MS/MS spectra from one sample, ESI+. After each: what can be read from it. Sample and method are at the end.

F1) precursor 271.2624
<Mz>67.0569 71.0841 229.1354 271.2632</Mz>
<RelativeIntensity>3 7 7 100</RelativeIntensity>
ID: Ion formula probably C17H35O2+. RT = 4.2 min

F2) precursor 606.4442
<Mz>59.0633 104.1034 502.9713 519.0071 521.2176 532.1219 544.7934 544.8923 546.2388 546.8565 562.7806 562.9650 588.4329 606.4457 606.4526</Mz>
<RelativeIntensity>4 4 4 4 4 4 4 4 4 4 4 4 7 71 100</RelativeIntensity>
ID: Ion formula probably C32H65NO7P+. This scan alone may not settle the call. RT = 6.0 min

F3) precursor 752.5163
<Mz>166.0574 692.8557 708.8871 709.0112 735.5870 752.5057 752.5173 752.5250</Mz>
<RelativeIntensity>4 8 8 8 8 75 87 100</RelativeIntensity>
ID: Ion formula probably C42H75NO8P+. This scan alone may not settle the call. RT = 6.7 min

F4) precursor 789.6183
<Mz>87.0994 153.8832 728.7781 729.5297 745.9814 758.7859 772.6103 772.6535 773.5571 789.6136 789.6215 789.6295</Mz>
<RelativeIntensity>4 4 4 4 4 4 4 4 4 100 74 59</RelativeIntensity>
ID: Ion formula probably C44H87NO8P+. What was isolated is the M+1 isotope of that ion. RT = 12.5 min

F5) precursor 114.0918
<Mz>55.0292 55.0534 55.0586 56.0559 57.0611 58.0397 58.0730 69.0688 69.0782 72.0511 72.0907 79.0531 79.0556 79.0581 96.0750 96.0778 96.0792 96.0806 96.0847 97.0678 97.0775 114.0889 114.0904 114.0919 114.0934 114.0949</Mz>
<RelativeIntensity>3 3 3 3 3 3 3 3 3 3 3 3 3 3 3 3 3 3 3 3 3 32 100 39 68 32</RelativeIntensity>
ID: Ion C6H12NO+, likely [M+H]+ of C6H11NO; structure open. RT = 18.2 min

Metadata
Source: Homo sapiens
Preparation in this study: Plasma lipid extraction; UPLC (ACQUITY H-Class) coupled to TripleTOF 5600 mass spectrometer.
Material: plasma
Dataset: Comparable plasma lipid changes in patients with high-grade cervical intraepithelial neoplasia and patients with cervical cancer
